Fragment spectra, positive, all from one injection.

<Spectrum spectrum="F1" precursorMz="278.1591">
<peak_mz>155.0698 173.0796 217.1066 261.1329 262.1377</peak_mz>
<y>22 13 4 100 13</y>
<annotation>"" "" "C10H17O5+" "C12H21O6+" ""</annotation>
</Spectrum>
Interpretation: Tentatively 1,4,7,10-tetraoxacyclohexadecane-11,16-dione, O=C1CCCCC(=O)OCCOCCOCCO1 (C12H20O6, [M+NH4]+). Confidence 0.60. RT = 182 s.
Structure candidates for C12H20O6 [M+NH4]+, most likely first: 1,4,7,10-tetraoxacyclohexadecane-11,16-dione, O=C1CCCCC(=O)OCCOCCOCCO1 (60%) | something else (40%)

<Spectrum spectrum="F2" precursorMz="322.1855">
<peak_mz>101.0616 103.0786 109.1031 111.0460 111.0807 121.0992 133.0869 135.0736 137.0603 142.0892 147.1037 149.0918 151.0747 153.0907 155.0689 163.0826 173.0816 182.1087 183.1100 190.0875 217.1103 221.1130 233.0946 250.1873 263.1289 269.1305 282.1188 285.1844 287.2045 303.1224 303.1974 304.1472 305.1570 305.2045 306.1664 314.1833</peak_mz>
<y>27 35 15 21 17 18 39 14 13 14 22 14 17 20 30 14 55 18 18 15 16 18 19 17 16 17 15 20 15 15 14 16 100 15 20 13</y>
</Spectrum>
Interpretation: Tentative composition C14H28NO7+. This spectrum alone may not be enough to confirm it. RT = 200 s

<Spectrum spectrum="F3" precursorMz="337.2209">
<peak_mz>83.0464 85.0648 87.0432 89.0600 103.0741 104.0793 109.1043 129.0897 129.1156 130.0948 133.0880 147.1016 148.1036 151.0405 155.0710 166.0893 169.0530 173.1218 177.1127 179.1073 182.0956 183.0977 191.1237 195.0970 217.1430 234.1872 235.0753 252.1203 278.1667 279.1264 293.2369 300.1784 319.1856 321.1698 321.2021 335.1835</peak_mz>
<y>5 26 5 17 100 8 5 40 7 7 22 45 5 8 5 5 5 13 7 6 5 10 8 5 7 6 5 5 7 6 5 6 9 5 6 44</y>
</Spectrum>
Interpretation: By mass alone: 147.1016 C7H15O3+, 89.0600 C4H9O2+, 85.0648 C5H9O+. Commonly read as 89.0600 (polyethylene glycol unit), though other structures fit. RT = 210 s

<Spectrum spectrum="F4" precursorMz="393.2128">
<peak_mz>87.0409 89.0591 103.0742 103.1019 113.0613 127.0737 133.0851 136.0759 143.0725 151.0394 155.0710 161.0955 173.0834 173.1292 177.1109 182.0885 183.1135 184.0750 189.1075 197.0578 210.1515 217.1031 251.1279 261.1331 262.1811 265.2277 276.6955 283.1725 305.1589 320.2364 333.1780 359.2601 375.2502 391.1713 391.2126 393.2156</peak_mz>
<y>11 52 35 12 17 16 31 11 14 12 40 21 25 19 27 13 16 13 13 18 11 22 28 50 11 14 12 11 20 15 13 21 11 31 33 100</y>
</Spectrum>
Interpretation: By mass alone: 136.0759 C8H10NO+, 89.0591 C4H9O2+. Commonly read as 136.0759 (tyrosine immonium), 89.0591 (polyethylene glycol unit), though other structures fit. RT = 214 s

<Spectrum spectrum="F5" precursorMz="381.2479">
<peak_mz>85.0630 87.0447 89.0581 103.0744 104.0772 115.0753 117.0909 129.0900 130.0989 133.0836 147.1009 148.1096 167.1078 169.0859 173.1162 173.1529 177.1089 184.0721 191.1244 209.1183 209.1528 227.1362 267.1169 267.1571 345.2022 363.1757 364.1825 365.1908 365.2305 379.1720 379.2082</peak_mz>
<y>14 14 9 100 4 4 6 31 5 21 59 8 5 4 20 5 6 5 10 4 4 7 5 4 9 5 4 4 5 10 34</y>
<annotation>"" "C4H7O2+" "" "C5H11O2+" "" "C6H11O2+" "C6H13O2+" "C7H13O2+" "" "" "C7H15O3+" "" "" "C9H13O3+" "C9H17O3+" "C10H21O2+" "" "" "" "" "C13H21O2+" "" "" "" "" "" "" "" "" "" ""</annotation>
</Spectrum>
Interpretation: Tentative composition C18H37O8+. Another ion of the same compound would help confirm this. Confidence 0.56. RT = 216 s

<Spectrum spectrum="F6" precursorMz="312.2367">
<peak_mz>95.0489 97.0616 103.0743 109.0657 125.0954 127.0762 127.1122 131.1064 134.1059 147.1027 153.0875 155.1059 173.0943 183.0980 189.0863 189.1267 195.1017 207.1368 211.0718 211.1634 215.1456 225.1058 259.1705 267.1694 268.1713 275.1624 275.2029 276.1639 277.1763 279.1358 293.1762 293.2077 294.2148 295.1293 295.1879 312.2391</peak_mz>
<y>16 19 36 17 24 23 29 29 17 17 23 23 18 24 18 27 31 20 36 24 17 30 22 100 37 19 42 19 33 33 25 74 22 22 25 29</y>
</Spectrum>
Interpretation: By mass alone: 95.0489 C6H7O+. RT = 217 s

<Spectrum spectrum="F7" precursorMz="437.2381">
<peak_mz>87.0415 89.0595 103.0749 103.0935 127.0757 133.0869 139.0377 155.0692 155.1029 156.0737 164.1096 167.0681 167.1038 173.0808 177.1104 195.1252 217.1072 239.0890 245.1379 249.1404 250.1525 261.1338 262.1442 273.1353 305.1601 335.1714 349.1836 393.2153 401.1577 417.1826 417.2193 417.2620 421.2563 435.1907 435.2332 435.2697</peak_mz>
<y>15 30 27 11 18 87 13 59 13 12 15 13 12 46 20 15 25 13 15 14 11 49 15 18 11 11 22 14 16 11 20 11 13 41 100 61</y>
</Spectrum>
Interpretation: By mass alone: 173.0808 C8H13O4+, 127.0757 C7H11O2+, 103.0749 C5H11O2+, 89.0595 C4H9O2+. Commonly read as 89.0595 (polyethylene glycol unit), though other structures fit. RT = 219 s

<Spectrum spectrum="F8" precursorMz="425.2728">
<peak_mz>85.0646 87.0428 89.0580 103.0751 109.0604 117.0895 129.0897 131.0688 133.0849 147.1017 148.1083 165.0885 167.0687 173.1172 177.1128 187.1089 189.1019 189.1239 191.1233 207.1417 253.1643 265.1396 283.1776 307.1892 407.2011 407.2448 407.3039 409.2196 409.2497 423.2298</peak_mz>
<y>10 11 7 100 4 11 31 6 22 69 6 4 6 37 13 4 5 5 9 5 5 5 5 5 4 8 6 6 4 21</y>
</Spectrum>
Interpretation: By mass alone: 173.1172 C9H17O3+, 148.1083 C5H14N3O2+, 147.1017 C7H15O3+, 103.0751 C5H11O2+, 85.0646 C5H9O+. RT = 222 s

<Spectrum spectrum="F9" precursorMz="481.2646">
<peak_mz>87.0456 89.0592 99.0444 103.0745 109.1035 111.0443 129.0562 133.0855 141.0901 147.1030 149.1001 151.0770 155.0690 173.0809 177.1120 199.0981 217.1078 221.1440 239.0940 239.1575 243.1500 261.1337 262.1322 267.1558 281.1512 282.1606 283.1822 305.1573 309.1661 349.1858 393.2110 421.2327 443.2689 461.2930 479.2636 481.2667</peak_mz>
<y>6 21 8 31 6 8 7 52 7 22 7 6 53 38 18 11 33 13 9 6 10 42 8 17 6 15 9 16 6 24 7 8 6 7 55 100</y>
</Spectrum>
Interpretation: By mass alone: 173.0809 C8H13O4+, 133.0855 C6H13O3+, 111.0443 C6H7O2+, 99.0444 C5H7O2+, 89.0592 C4H9O2+. Commonly read as 133.0855 (polyethylene glycol unit), 89.0592 (polyethylene glycol unit), though other structures fit. RT = 225 s

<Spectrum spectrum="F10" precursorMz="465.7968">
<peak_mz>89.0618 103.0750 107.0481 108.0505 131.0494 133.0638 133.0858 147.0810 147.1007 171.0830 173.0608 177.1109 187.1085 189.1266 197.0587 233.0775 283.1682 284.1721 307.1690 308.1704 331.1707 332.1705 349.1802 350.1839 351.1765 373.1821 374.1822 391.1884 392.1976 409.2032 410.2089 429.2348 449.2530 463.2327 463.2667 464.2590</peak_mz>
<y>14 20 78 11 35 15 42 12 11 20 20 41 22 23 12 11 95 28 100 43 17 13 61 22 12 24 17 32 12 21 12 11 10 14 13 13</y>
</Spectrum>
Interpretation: By mass alone: 133.0858 C6H13O3+, 103.0750 C5H11O2+. Commonly read as 133.0858 (polyethylene glycol unit), though other structures fit. RT = 225 s

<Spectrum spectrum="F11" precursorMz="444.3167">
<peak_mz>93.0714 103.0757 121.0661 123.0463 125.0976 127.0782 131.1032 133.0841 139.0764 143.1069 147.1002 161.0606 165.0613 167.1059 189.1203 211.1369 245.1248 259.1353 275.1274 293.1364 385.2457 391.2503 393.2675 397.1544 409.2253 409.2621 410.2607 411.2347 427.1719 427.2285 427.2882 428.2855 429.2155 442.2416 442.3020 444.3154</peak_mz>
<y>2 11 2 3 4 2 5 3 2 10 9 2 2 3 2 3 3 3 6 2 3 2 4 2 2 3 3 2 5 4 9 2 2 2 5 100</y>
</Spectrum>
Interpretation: By mass alone: 143.1069 C8H15O2+, 103.0757 C5H11O2+. RT = 234 s

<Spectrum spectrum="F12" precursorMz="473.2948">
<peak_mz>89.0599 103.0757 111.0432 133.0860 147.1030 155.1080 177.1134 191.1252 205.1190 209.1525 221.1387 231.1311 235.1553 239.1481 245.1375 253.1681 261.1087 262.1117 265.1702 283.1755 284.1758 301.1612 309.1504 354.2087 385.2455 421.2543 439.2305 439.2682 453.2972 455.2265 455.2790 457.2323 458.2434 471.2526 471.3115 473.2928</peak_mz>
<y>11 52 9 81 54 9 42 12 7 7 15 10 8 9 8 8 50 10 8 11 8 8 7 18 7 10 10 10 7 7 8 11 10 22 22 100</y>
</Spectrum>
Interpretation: C21H45O11+; most likely C21H44O11 as [M+H]+. No structure assigned. RT = 251 s

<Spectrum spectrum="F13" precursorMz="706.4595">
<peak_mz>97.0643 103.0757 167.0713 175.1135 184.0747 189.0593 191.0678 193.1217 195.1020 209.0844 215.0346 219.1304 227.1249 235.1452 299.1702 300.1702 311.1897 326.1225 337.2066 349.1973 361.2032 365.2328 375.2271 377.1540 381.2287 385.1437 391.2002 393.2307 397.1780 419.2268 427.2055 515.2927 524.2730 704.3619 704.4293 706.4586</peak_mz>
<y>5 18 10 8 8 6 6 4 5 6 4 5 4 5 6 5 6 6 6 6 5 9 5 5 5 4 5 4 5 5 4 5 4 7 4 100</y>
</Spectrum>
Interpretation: By mass alone: 103.0757 C5H11O2+, 97.0643 C6H9O+. RT = 262 s

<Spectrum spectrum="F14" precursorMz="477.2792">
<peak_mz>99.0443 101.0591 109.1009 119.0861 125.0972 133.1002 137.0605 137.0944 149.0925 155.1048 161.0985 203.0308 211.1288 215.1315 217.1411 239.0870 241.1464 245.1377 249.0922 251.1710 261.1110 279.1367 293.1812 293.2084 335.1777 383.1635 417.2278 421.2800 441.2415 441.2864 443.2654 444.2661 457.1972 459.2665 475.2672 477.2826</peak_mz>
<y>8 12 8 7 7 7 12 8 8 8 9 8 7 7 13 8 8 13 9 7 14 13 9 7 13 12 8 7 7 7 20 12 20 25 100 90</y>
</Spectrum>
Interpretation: By mass alone: 109.1009 C8H13+, 99.0443 C5H7O2+. RT = 272 s

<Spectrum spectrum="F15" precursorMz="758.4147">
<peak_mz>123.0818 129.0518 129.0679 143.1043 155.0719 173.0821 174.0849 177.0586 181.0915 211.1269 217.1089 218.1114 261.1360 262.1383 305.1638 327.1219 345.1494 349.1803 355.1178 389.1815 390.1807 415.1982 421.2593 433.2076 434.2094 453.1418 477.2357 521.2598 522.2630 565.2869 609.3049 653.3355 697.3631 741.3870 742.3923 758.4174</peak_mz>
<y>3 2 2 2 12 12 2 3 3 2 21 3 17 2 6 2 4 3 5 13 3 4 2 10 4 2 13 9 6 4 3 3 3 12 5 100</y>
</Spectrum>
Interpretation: Mass differences fit NH3 to 741.3870. By mass alone: 173.0821 C9H9N4+. RT = 276 s

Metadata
Organism listed for the study: Homo sapiens
Acquired on: maXis
Preparation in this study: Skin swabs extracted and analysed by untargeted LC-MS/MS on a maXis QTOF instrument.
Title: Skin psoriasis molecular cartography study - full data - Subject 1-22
